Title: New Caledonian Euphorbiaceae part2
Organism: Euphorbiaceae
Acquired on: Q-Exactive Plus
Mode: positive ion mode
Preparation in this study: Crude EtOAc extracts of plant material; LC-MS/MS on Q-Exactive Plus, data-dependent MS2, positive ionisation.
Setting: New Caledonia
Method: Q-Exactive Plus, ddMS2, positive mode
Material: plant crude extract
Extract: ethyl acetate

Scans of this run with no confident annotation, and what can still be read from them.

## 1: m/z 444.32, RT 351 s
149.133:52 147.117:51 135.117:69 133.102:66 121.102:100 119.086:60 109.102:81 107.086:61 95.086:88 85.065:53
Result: Ion formula probably C28H43O4+. The selected precursor is its M+1 isotope peak. Confidence 0.90.

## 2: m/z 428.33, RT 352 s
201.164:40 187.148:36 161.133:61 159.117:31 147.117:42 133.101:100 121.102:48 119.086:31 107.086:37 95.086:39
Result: By mass alone: 161.133 C12H17+, 159.117 C12H15+, 119.086 C9H11+, 107.086 C8H11+, 95.086 C7H11+.

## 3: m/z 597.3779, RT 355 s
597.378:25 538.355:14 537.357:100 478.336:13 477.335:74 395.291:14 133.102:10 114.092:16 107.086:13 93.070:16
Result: By mass alone: 114.092 C6H12NO+, 107.086 C8H11+, 93.070 C7H9+.

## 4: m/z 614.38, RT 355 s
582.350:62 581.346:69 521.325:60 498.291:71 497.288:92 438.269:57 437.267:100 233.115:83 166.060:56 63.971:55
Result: Unassigned.

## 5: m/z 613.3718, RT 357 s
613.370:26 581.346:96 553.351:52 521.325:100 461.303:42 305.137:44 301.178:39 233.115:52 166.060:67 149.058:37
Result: Unassigned.

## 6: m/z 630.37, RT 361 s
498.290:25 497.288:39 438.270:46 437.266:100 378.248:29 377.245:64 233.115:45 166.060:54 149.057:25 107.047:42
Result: No confident match or formula.

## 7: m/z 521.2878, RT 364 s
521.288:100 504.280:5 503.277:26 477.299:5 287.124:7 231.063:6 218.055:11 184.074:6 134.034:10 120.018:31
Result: Unassigned.

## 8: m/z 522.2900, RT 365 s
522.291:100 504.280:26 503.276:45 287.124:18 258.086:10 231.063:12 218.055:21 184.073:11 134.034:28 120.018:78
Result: Ion formula probably C30H42NaO6+. The selected precursor is its M+1 isotope peak. Confidence 0.71.

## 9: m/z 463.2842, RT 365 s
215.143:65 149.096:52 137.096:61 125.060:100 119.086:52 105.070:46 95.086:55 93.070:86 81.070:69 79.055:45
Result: By mass alone: 119.086 C9H11+, 105.070 C8H9+, 95.086 C7H11+, 93.070 C7H9+, 81.070 C6H9+, 79.055 C6H7+.

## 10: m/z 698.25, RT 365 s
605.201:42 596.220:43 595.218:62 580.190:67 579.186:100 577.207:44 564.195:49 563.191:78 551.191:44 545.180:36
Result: No confident match or formula.

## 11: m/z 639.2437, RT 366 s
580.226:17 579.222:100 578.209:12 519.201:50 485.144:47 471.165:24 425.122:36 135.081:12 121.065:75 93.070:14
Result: By mass alone: 135.081 C9H11O+, 121.065 C8H9O+, 93.070 C7H9+.

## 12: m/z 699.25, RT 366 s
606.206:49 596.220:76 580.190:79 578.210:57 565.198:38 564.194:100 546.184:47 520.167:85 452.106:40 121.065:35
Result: By mass alone: 121.065 C8H9O+.

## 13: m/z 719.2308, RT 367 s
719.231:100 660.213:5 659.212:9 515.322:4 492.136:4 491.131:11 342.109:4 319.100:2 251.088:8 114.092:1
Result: By mass alone: 114.092 C6H12NO+.

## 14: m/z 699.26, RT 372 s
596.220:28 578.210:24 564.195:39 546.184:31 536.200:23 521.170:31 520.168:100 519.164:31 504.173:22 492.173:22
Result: Not annotated.

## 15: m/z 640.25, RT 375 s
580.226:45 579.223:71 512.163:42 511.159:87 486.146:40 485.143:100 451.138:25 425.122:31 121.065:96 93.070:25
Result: By mass alone: 121.065 C8H9O+, 93.070 C7H9+.

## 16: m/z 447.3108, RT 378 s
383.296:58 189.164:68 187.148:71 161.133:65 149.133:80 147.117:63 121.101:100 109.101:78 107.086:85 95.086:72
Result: By mass alone: 161.133 C12H17+, 149.133 C11H17+, 109.101 C8H13+, 107.086 C8H11+, 95.086 C7H11+.

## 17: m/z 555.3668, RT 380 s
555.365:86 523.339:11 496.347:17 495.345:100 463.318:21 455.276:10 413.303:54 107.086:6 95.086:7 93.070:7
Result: By mass alone: 107.086 C8H11+, 95.086 C7H11+, 93.070 C7H9+.

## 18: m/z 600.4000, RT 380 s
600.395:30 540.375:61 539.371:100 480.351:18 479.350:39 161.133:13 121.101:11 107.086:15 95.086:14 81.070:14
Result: By mass alone: 161.133 C12H17+, 107.086 C8H11+, 95.086 C7H11+, 81.070 C6H9+.

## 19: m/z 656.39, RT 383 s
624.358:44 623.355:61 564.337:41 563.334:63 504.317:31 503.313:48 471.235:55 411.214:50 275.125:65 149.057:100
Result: Unassigned.

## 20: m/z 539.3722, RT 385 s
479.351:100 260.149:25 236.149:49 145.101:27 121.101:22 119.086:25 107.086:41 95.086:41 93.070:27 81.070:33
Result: By mass alone: 119.086 C9H11+, 107.086 C8H11+, 95.086 C7H11+, 93.070 C7H9+, 81.070 C6H9+.

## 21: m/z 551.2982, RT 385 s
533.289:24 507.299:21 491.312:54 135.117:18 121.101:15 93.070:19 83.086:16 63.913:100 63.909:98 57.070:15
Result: By mass alone: 93.070 C7H9+, 83.086 C6H11+, 57.070 C4H9+.

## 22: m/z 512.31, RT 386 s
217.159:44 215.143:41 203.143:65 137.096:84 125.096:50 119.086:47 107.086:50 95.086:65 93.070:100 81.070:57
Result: By mass alone: 119.086 C9H11+, 107.086 C8H11+, 95.086 C7H11+, 93.070 C7H9+, 81.070 C6H9+.

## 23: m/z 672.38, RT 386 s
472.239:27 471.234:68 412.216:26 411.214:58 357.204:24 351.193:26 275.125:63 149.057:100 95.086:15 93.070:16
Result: By mass alone: 95.086 C7H11+, 93.070 C7H9+.

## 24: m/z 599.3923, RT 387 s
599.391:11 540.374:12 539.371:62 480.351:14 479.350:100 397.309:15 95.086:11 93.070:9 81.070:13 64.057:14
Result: By mass alone: 95.086 C7H11+, 93.070 C7H9+, 81.070 C6H9+.

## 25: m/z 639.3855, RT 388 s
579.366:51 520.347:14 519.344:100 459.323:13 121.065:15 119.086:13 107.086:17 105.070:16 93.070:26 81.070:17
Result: By mass alone: 119.086 C9H11+, 107.086 C8H11+, 105.070 C8H9+, 93.070 C7H9+, 81.070 C6H9+.

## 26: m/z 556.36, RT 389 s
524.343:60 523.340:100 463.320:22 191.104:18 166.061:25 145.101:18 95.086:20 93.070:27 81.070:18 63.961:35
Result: By mass alone: 166.061 C7H8N3O2+, 95.086 C7H11+, 93.070 C7H9+, 81.070 C6H9+.

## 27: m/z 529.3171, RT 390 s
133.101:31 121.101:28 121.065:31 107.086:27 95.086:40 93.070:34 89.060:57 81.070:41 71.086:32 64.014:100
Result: By mass alone: 121.065 C8H9O+, 107.086 C8H11+, 95.086 C7H11+, 93.070 C7H9+, 89.060 C4H9O2+, 81.070 C6H9+, 71.086 C5H11+. Possible markers: 89.060 (polyethylene glycol unit).

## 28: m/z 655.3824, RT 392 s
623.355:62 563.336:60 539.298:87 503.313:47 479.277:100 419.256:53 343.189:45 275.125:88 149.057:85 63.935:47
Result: No confident match or formula.

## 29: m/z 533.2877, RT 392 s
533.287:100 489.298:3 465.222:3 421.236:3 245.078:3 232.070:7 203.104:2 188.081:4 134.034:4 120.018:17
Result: No annotation.

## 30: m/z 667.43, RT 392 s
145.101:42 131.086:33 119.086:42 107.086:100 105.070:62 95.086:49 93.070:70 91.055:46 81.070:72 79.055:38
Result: By mass alone: 131.086 C10H11+, 119.086 C9H11+, 107.086 C8H11+, 105.070 C8H9+, 95.086 C7H11+, 93.070 C7H9+, 91.055 C7H7+, 81.070 C6H9+, 79.055 C6H7+. Possible markers: 91.055 (benzyl or tropylium).

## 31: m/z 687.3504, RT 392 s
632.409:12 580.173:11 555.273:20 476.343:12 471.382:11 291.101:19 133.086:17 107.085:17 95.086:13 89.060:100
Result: By mass alone: 107.085 C8H11+, 95.086 C7H11+, 89.060 C4H9O2+. Possible markers: 89.060 (polyethylene glycol unit).

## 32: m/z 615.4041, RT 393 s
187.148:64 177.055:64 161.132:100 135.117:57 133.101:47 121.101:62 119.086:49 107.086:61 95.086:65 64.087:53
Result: By mass alone: 161.132 C12H17+, 119.086 C9H11+, 107.086 C8H11+, 95.086 C7H11+.

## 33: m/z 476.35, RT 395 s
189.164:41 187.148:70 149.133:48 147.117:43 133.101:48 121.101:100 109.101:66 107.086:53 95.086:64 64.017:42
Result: By mass alone: 149.133 C11H17+, 109.101 C8H13+, 107.086 C8H11+, 95.086 C7H11+.

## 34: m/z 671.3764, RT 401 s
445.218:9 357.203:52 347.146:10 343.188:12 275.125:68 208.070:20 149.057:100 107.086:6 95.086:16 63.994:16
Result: By mass alone: 107.086 C8H11+, 95.086 C7H11+.
